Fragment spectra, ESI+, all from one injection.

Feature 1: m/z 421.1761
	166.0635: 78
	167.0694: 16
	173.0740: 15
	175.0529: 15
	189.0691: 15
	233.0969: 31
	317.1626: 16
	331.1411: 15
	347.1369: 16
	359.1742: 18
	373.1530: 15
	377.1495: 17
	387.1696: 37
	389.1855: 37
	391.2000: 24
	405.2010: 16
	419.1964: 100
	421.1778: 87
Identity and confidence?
No confident match or formula. RT 0.9 min.

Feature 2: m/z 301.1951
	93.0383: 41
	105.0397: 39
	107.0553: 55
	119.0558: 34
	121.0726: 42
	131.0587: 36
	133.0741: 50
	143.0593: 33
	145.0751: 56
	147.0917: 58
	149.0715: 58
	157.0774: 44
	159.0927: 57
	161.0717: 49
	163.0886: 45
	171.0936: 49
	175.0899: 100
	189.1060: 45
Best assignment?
No annotation. RT 6.1 min.

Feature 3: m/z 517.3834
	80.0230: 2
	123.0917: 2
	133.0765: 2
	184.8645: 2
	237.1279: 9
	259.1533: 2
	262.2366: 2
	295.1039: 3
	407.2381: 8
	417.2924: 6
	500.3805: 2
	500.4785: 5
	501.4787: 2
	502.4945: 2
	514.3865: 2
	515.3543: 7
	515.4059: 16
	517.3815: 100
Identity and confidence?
Small ions: 133.0765 C8H9N2+, 123.0917 C7H11N2+. RT 9.5 min.

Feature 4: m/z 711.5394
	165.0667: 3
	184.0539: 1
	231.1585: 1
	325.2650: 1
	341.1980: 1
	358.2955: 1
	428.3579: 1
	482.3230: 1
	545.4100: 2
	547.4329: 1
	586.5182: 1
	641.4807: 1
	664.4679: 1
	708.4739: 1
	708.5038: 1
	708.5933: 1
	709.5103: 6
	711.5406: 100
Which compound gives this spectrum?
No annotation. RT 9.8 min.

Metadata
Sample origin: Sarcophyton glaucum
Acquired on: maXis
Preparation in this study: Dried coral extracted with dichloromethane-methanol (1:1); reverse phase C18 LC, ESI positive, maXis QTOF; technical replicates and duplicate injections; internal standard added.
Latitude and longitude as deposited: 7.54 N, 134.47 E
Strain: S. glaucum clade D
Extract: dichloromethane-methanol (1:1)
Setting: West Channel
Method: C18 reverse phase, ESI positive, maXis
Material: soft coral crude extract
Project: Sarcophyton coral samples from Palau
